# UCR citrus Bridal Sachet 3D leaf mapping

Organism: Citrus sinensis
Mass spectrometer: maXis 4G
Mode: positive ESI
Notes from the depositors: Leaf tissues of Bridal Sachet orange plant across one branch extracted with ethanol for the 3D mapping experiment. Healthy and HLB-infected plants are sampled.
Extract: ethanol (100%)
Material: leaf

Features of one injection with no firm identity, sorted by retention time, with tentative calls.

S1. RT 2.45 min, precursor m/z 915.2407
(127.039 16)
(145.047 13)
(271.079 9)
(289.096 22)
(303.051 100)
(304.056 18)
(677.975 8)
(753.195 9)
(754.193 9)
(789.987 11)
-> Ion formula probably C39H47O25+. Confidence 0.72.
Peak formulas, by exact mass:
  127.039 C6H7O3+
  271.079 C12H15O7+
  303.051 C15H11O7+

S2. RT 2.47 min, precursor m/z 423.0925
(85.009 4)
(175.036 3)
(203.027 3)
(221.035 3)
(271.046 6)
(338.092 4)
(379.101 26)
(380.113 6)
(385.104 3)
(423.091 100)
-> Likely formula C17H20O11 ([M+Na]+, ion C17H20NaO11+). This scan alone may not settle the call. Confidence 0.74.
Peak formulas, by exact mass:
  175.036 C8H8NaO3+
  271.046 C11H11O8+
  379.101 C16H20NaO9+ loss of CO2
  423.091 C17H20NaO11+ (precursor)

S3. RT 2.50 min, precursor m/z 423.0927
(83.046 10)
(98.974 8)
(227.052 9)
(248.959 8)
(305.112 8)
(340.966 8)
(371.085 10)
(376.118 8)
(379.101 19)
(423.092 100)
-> Ion formula probably C17H20NaO11+. This scan alone may not settle the call.

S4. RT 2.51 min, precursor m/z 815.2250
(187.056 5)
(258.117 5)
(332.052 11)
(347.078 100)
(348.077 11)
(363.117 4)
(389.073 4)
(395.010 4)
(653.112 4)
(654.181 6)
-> Ion formula probably C35H43O22+. Confidence 0.59.
Peak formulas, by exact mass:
  347.078 C10H19O13+
  389.073 C15H17O12+

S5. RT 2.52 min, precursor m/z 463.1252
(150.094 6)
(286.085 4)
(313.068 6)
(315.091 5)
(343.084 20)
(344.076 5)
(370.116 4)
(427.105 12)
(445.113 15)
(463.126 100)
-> Ion formula probably C22H23O11+.

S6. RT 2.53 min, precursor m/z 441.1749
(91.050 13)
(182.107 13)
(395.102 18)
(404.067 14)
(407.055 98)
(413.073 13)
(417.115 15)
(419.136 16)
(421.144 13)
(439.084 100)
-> Ion formula probably C19H30NaO10+. This scan alone may not settle the call. Much of the strong signal is not assigned to this ion.

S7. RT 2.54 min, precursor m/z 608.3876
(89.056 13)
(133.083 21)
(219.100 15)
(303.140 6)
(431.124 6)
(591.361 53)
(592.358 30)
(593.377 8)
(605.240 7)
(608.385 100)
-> Ion formula probably C26H58NO14+. This scan alone may not settle the call.

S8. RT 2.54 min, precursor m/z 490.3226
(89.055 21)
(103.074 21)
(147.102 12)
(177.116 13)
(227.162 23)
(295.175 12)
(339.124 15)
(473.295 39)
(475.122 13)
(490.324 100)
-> Ion formula probably C21H48NO11+.

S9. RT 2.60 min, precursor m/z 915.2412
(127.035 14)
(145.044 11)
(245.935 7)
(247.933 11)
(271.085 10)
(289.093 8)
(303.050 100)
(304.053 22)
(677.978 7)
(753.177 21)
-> Ion formula probably C39H47O25+. Confidence 0.60.
Peak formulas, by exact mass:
  289.093 C12H17O8+
  303.050 C15H11O7+
  753.177 C33H37O20+

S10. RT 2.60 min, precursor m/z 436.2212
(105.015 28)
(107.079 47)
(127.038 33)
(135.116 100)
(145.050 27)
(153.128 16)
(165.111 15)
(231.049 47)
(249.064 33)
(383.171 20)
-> Likely formula C19H30O10 ([M+NH4]+, ion C19H34NO10+). This scan alone may not settle the call. Confidence 0.75.
Peak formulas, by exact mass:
  127.038 C6H7O3+
  135.116 C10H15+
  145.050 C6H9O4+
  153.128 C10H17O+
  165.111 C7H17O4+
  231.049 C9H11O7+
  383.171 C19H27O8+ loss of 2 H2O + NH3

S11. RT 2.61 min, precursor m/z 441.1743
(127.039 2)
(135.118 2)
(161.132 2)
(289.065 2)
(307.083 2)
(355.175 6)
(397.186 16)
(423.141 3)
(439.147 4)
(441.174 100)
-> Ion formula probably C19H30NaO10+. This scan alone may not settle the call.

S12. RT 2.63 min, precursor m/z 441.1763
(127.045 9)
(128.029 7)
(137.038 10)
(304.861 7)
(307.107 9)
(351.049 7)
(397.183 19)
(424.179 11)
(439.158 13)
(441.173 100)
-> Ion formula probably C19H30NaO10+. This scan alone may not settle the call.

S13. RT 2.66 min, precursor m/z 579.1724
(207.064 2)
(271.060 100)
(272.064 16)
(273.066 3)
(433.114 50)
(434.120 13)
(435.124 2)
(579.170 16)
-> Tentatively Isorhoifolin, CC1OC(OCC2OC(Oc3cc(O)c4c(=O)cc(-c5ccc(O)cc5)oc4c3)C(O)C(O)C2O)C(O)C(O)C1O or a related isomer (C27H30O14, [M+H]+). Confidence 0.68.
Structure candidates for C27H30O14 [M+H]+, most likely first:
  Isorhoifolin, CC1OC(OCC2OC(Oc3cc(O)c4c(=O)cc(-c5ccc(O)cc5)oc4c3)C(O)C(O)C2O)C(O)C(O)C1O (68%)
  other (32%)
Peak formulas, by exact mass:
  271.060 C15H11O5+
  433.114 C21H21O10+
  579.170 C27H31O14+ (precursor)

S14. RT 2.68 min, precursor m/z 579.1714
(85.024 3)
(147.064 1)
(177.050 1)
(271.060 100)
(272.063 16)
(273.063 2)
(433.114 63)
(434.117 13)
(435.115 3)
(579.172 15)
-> Tentatively Isorhoifolin, CC1OC(OCC2OC(Oc3cc(O)c4c(=O)cc(-c5ccc(O)cc5)oc4c3)C(O)C(O)C2O)C(O)C(O)C1O or a related isomer (C27H30O14, [M+H]+). Confidence 0.68.
Structure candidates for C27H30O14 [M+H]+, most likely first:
  Isorhoifolin, CC1OC(OCC2OC(Oc3cc(O)c4c(=O)cc(-c5ccc(O)cc5)oc4c3)C(O)C(O)C2O)C(O)C(O)C1O (68%)
  other (32%)
Peak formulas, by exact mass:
  271.060 C15H11O5+
  433.114 C21H21O10+
  579.172 C27H31O14+ (precursor)

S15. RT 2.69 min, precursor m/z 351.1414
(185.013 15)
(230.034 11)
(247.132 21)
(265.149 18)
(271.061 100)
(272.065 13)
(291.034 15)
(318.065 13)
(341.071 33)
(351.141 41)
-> Ion formula probably C16H24NaO7+. This scan alone may not settle the call. Much of the strong signal is not assigned to this ion.

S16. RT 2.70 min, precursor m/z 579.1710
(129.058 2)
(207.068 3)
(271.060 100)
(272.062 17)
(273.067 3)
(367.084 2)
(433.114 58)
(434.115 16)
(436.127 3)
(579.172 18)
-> Tentatively Isorhoifolin, CC1OC(OCC2OC(Oc3cc(O)c4c(=O)cc(-c5ccc(O)cc5)oc4c3)C(O)C(O)C2O)C(O)C(O)C1O or a related isomer (C27H30O14, [M+H]+). Confidence 0.67.
Structure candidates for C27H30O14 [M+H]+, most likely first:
  Isorhoifolin, CC1OC(OCC2OC(Oc3cc(O)c4c(=O)cc(-c5ccc(O)cc5)oc4c3)C(O)C(O)C2O)C(O)C(O)C1O (67%)
  other (33%)
Peak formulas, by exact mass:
  271.060 C15H11O5+
  433.114 C21H21O10+
  579.172 C27H31O14+ (precursor)

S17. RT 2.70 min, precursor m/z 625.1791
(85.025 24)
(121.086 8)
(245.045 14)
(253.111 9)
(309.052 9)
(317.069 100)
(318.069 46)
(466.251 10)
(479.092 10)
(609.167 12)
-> Ion formula probably C28H33O16+. Class: Flavonoids. Confidence 0.85.
Peak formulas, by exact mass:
  121.086 C5H13O3+
  245.045 C13H9O5+
  317.069 C9H17O12+
  479.092 C25H19O10+

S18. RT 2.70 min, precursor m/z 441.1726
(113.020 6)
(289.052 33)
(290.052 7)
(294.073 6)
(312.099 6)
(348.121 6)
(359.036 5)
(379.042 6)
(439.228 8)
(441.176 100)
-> Ion formula probably C19H30NaO10+. This scan alone may not settle the call. Confidence 0.85.
Peak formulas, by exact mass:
  113.020 C3H6NaO3+
  441.176 C19H30NaO10+ (precursor)

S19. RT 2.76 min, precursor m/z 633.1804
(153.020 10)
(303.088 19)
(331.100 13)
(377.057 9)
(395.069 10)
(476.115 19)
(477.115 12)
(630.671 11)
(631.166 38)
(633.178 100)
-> Ion formula C28H34NaO15+; adduct and structure open. This scan alone may not settle the call. Confidence 0.98.
Peak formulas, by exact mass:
  303.088 C16H15O6+
  377.057 C10H17O15+
  395.069 C19H16NaO8+
  477.115 C26H21O9+
  633.178 C28H34NaO15+ (precursor)

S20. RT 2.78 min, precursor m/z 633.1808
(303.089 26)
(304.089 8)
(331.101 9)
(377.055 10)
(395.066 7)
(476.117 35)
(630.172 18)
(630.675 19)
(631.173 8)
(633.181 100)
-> Likely COc1cc(C2CC(=O)c3c(O)cc(OC4OC(CO)C(O)C(O)C4OC4OC(C)C(O)C(O)C4O)cc3O2)ccc1O or a close isomer (C28H34O15, [M+Na]+). Confidence 0.80.
Structure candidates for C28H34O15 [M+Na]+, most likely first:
  Hesperidin, COc1ccc(C2CC(=O)c3c(O)cc(OC4OC(COC5OC(C)C(O)C(O)C5O)C(O)C(O)C4O)cc3O2)cc1O (30%)
  Neohesperidin, COc1ccc(C2CC(=O)c3c(O)cc(OC4OC(CO)C(O)C(O)C4OC4OC(C)C(O)C(O)C4O)cc3O2)cc1O (9%)
  Clematin, COc1cc(C2CC(=O)c3c(O)cc(OC4OC(COC5OC(C)C(O)C(O)C5O)C(O)C(O)C4O)cc3O2)ccc1O (7%)
  COc1cc(C2CC(=O)c3c(O)cc(OC4OC(CO)C(O)C(O)C4OC4OC(C)C(O)C(O)C4O)cc3O2)ccc1O (5%)
  COc1ccc(C=CC(=O)c2c(O)cc(OC3OC(CO)C(O)C(O)C3OC3OC(C)C(O)C(O)C3O)cc2O)cc1O (4%)
  other (45%)
Peak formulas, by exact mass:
  303.089 C9H19O11+
  633.181 C28H34NaO15+ (precursor)

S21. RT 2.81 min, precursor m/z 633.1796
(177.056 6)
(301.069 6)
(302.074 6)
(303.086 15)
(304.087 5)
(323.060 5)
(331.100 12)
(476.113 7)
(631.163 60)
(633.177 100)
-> Ion formula probably C28H34NaO15+.

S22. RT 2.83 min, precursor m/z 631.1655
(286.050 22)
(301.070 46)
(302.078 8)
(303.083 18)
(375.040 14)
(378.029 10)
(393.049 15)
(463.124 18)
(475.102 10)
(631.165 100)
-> Tentatively Diosmin, COc1ccc(-c2cc(=O)c3c(O)cc(OC4OC(COC5OC(C)C(O)C(O)C5O)C(O)C(O)C4O)cc3o2)cc1O or a related isomer (C28H32O15, [M+Na]+). This scan alone may not settle the call. Confidence 0.51.
Structure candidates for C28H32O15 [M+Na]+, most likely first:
  Diosmin, COc1ccc(-c2cc(=O)c3c(O)cc(OC4OC(COC5OC(C)C(O)C(O)C5O)C(O)C(O)C4O)cc3o2)cc1O (5%)
  4',5,7-trihydroxy-3-methoxyflavone-7-O-rutinoside, COc1c(-c2ccc(O)cc2)oc2cc(OC3OC(COC4OC(C)C(O)C(O)C4O)C(O)C(O)C3O)cc(O)c2c1=O (4%)
  COc1ccc(-c2cc(=O)c3c(O)cc(OC4OC(COC5OC(C)C(O)C(O)C5O)C(O)C(O)C4O)c(O)c3o2)cc1 (3%)
  COc1ccc(-c2cc(=O)c3c(O)cc(OC4OCC(O)(COC5OC(C)C(O)C(O)C5O)C(O)C4O)cc3o2)cc1O (3%)
  other (85%)
Peak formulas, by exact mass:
  301.070 C16H13O6+
  631.165 C28H32NaO15+ (precursor)

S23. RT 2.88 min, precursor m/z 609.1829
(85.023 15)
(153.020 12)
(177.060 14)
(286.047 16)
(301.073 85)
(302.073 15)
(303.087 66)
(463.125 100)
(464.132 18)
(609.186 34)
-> Tentatively Diosmin, COc1ccc(-c2cc(=O)c3c(O)cc(OC4OC(COC5OC(C)C(O)C(O)C5O)C(O)C(O)C4O)cc3o2)cc1O or a related isomer (C28H32O15, [M+H]+). Class: Flavonoids. Confidence 0.66.
Structure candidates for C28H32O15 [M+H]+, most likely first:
  Diosmin, COc1ccc(-c2cc(=O)c3c(O)cc(OC4OC(COC5OC(C)C(O)C(O)C5O)C(O)C(O)C4O)cc3o2)cc1O (66%)
  Diosmetin-7-O-neohesperidoside, COc1ccc(-c2cc(=O)c3c(O)cc(OC4OC(CO)C(O)C(O)C4OC4OC(C)C(O)C(O)C4O)cc3o2)cc1O (4%)
  other (30%)
Peak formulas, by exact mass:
  301.073 C9H17O11+
  303.087 C16H15O6+
  463.125 C22H23O11+
  609.186 C28H33O15+ (precursor)

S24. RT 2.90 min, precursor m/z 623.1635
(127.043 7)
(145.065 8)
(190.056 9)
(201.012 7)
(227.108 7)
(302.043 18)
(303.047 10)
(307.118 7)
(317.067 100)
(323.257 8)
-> Ion formula probably C28H31O16+. Class: Flavonoids. Confidence 0.57.
Peak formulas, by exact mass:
  145.065 C10H9O+
  303.047 C15H11O7+
  307.118 C16H19O6+

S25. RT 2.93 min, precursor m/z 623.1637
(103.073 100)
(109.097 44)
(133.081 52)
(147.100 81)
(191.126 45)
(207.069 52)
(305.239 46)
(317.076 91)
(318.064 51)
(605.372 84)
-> Ion formula probably C28H31O16+. This scan alone may not settle the call.

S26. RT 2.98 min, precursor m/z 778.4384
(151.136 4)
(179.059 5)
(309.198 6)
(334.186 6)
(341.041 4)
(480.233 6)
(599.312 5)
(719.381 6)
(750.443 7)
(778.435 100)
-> Ion formula probably C32H69NNaO18+. This ion alone may not settle the call. Confidence 0.67.
Peak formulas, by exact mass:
  334.186 C15H28NO7+
  778.435 C32H69NNaO18+ (precursor)

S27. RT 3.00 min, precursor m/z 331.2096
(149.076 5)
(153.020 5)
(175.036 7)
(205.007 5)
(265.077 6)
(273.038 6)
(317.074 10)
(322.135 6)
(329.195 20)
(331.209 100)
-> Ion formula probably C15H32NaO6+. This ion alone may not settle the call.

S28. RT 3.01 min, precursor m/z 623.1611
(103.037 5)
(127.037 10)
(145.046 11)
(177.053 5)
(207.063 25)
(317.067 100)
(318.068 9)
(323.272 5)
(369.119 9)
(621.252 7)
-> Tentatively COc1cc(-c2oc3cc(O)cc(O)c3c(=O)c2OC2OC(COC(=O)CC(C)(O)CC(=O)O)C(O)C(O)C2O)ccc1O or a related isomer (C28H30O16, [M+H]+). Confidence 0.51.
Structure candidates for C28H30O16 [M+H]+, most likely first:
  COc1cc(-c2oc3cc(O)cc(O)c3c(=O)c2OC2OC(COC(=O)CC(C)(O)CC(=O)O)C(O)C(O)C2O)ccc1O (51%)
  other (49%)
Peak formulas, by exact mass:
  177.053 C10H9O3+
  207.063 C11H11O4+
  317.067 C16H13O7+
  369.119 C17H21O9+

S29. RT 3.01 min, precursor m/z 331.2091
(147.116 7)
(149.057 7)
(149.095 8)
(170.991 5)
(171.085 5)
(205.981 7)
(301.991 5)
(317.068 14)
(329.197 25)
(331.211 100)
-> Ion formula C15H32NaO6+; adduct and structure open. This ion alone may not settle the call.

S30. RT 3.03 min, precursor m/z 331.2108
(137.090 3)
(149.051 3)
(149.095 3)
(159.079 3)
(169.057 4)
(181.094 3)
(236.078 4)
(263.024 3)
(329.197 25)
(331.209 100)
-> Ion formula probably C15H32NaO6+. This ion alone may not settle the call.

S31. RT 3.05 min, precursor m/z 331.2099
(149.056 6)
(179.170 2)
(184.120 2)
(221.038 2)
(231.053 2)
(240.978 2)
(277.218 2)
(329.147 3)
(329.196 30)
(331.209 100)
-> Ion formula C15H32NaO6+; adduct and structure open. This ion alone may not settle the call.

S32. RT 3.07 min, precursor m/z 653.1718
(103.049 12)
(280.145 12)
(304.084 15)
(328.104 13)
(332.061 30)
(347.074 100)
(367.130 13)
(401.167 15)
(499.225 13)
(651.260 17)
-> Ion formula C29H33O17+; adduct and structure open. This scan alone may not settle the call.

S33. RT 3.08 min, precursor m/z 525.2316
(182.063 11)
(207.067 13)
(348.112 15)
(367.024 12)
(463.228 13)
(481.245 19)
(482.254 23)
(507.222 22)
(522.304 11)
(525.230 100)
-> Ion formula probably C24H38NaO11+. This scan alone may not settle the call.

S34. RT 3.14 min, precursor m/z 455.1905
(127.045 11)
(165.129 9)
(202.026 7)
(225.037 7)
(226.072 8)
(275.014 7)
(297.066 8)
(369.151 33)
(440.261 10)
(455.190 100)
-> Ion formula probably C20H32NaO10+. This scan alone may not settle the call.
